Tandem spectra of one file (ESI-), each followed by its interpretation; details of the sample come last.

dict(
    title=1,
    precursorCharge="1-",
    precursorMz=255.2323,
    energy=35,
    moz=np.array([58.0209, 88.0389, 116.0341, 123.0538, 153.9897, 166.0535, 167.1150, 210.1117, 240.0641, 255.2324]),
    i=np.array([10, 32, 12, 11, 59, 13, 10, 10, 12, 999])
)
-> The ion is C16H31O2-. RT = 202 s

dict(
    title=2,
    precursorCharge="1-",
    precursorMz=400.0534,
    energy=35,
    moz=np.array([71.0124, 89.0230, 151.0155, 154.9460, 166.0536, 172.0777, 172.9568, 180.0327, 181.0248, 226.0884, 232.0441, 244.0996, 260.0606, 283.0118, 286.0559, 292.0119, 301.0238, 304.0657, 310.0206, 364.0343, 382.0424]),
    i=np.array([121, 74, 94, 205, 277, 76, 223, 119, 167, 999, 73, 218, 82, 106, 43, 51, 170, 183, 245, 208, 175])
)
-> Losses from the precursor: H2O to 382.0424, 2 H2O to 364.0343. RT = 218 s

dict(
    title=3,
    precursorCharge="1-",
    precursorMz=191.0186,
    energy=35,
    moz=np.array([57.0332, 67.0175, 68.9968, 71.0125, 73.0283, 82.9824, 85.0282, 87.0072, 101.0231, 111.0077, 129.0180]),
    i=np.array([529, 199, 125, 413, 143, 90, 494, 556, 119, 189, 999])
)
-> The ion is C6H7O7-. RT = 211 s

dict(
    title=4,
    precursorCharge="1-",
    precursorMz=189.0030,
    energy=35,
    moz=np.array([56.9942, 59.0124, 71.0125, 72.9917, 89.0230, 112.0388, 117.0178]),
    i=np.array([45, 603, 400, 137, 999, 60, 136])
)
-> Tentative composition C6H5O7-. A better scan would help confirm this. RT = 224 s

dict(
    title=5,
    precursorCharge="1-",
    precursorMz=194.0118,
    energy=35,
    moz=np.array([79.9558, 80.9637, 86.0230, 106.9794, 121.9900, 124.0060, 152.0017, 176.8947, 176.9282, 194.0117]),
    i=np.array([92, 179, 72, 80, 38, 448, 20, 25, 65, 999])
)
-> Likely formula C5H9NO5S ([M-H]-, ion C5H8NO5S-). RT = 188 s

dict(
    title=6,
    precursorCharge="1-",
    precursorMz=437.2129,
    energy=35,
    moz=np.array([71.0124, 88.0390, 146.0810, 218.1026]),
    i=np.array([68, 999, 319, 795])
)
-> The ion is C18H33N2O10-. RT = 195 s

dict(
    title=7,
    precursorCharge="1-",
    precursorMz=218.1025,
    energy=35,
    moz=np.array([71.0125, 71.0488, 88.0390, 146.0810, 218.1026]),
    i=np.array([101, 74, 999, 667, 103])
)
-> C9H17NO5, seen as [M-H]-; assigned to pantothenic acid, CC(C)(CO)C(O)C(=O)NCCC(=O)O. RT = 208 s

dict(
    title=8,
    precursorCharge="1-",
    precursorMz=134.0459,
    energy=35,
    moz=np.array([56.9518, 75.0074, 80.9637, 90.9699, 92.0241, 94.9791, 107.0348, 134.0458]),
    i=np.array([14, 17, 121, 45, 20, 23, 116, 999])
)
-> Losses from the precursor: HCN to 107.0348. By mass alone: 107.0348 C3H7O4-. RT = 205 s

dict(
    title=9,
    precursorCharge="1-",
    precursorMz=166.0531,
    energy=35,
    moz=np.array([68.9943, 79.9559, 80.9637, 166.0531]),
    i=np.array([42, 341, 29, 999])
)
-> Likely inorganic or metal-containing ion. A better scan would help confirm this. RT = 205 s

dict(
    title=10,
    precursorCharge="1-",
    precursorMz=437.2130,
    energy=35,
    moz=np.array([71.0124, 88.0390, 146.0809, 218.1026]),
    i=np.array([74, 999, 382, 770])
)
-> The ion is C18H33N2O10-. RT = 221 s

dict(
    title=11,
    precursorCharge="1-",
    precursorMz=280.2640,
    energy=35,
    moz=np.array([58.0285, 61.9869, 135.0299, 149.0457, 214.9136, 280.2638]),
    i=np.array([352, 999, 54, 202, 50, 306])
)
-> The ion is C18H34NO-. A better scan would help confirm this. Much of the strong signal is not assigned to this ion. RT = 189 s

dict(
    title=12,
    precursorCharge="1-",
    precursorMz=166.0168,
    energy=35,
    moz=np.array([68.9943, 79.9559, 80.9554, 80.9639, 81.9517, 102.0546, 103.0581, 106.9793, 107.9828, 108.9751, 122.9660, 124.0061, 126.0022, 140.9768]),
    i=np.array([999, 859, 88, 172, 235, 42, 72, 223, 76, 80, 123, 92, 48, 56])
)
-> Likely inorganic or metal-containing ion. RT = 221 s

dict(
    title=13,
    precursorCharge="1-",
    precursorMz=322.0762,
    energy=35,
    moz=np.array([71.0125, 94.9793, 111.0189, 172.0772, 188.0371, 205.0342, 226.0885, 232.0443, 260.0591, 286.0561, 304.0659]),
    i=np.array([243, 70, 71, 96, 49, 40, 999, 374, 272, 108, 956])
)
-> Losses from the precursor: H2O to 304.0659, 2 H2O to 286.0561. RT = 214 s

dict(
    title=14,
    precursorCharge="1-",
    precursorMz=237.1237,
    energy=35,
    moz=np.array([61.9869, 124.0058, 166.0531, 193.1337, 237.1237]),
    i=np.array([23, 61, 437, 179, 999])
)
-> Tentative composition C12H17N2O3-. A better scan would help confirm this. RT = 211 s

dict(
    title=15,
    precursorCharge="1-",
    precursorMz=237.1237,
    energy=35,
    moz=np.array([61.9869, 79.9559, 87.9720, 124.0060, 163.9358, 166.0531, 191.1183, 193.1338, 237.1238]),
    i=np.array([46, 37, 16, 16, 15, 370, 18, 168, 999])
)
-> Tentative composition C12H17N2O3-. A better scan would help confirm this. RT = 185 s

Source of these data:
Organism or sample type: Mus musculus
Instrument: Thermo Q Exactive Orbitrap
Health: normal pregnancy (euglycemic)
Time: embryonic day 18
Treatment: 13C-glucose infusion of dam for 3 hours
Genotype: wild type dam
Material: fetal brain
Data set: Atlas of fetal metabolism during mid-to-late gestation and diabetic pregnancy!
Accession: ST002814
